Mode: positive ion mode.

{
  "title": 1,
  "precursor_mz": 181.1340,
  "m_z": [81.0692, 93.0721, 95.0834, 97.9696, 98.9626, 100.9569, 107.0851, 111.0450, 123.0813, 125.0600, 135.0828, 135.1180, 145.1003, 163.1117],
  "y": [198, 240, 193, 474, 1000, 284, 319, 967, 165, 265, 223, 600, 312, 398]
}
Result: Ion formula probably C10H17N2O+. Another ion of the same compound would help confirm this. Some main peaks are unassigned, so the spectrum may be mixed. Observed at 318 s.

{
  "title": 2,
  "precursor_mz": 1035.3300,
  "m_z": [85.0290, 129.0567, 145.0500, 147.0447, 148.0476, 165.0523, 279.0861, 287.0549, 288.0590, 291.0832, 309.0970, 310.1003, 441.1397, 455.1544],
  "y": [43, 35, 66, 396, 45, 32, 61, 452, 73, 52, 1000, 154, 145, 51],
  "ann": ["C4H5O2+", "", "C6H9O4+", "C9H7O2+", "", "", "C14H15O6+", "C15H11O6+", "", "", "C15H17O7+", "", "C20H25O11+", "C21H27O11+"]
}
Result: Ion formula probably C48H59O25+. Observed at 220 s.

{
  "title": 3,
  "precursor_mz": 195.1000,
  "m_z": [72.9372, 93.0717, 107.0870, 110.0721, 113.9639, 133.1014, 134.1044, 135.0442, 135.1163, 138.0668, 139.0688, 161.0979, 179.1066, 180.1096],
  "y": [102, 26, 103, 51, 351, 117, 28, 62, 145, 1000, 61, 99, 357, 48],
  "ann": ["", "", "C8H11+ (C3H4O3 lost)", "", "", "C10H13+ (CH2O3 lost)", "", "C8H7O2+ (C3H8O lost)", "", "", "", "", "", ""]
}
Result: Ion formula probably C11H15O3+. A better scan would help confirm this. Observed at 200 s.

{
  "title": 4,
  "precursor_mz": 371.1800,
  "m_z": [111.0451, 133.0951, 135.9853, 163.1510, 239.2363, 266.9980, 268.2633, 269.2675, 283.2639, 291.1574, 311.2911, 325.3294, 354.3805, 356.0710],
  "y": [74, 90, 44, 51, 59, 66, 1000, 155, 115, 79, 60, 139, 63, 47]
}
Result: Likely siloxane background ion. A better scan would help confirm this. Observed at 509 s.

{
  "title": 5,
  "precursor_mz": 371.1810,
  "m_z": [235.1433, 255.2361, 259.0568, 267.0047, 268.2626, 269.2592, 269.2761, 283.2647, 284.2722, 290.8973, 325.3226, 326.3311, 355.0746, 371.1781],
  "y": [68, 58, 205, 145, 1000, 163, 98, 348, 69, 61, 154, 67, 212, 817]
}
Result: Likely siloxane background ion. A better scan would help confirm this. Observed at 514 s.

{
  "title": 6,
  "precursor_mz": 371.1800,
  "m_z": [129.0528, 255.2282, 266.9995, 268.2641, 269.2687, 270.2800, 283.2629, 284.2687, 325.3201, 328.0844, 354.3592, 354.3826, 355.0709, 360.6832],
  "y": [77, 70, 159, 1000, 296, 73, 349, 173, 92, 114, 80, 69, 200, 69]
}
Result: Likely siloxane background ion. A better scan would help confirm this. Observed at 510 s.

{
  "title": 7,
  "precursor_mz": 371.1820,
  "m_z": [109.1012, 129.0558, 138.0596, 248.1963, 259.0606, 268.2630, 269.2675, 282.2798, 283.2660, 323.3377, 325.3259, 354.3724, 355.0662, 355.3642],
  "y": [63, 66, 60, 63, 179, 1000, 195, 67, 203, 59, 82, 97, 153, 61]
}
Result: Likely siloxane background ion. A better scan would help confirm this. Observed at 513 s.

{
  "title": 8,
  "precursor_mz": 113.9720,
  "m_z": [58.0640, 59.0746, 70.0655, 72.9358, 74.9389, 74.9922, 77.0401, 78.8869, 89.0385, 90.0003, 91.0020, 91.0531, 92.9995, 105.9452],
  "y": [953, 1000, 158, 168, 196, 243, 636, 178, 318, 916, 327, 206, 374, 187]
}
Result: Likely inorganic or metal-containing ion. A better scan would help confirm this. Observed at 256 s.

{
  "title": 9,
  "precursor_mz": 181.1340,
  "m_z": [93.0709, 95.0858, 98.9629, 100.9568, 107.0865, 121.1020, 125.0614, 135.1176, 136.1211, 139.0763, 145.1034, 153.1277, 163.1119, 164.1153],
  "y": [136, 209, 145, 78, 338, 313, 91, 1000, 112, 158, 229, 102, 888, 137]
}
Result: Ion formula probably C10H17N2O+. Another ion of the same compound would help confirm this. Observed at 311 s.

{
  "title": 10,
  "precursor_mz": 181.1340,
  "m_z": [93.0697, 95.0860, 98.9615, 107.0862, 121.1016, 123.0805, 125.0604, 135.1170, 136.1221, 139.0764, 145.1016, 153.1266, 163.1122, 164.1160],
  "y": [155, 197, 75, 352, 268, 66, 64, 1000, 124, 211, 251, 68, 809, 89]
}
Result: Ion formula probably C10H17N2O+. Another ion of the same compound would help confirm this. Observed at 312 s.

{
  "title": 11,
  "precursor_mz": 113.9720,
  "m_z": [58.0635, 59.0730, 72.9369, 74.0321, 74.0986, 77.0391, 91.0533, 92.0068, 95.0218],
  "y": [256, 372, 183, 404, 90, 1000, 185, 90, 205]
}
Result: Likely inorganic or metal-containing ion. A better scan would help confirm this. Observed at 258 s.

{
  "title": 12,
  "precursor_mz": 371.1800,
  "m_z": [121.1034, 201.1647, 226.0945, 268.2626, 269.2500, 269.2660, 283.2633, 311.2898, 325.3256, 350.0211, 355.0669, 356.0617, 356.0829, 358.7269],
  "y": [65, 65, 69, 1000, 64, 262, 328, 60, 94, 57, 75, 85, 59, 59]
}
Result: Likely siloxane background ion. A better scan would help confirm this. Observed at 511 s.

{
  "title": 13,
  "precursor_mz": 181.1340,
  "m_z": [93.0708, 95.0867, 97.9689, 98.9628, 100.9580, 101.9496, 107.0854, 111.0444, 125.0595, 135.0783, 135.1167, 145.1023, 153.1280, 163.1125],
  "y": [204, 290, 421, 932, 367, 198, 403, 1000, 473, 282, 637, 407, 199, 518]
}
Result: Ion formula probably C10H17N2O+. Another ion of the same compound would help confirm this. Some main peaks are unassigned, so the spectrum may be mixed. Observed at 317 s.

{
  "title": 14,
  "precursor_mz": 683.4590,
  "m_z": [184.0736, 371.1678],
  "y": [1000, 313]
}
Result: Likely siloxane background ion. A better scan would help confirm this. Observed at 501 s.

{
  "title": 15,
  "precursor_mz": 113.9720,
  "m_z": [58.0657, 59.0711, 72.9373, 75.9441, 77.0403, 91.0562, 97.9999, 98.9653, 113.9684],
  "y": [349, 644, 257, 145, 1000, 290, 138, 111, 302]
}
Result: Likely inorganic or metal-containing ion. A better scan would help confirm this. Observed at 248 s.

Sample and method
Species: Camellia sinensis
Material: green tea
Study: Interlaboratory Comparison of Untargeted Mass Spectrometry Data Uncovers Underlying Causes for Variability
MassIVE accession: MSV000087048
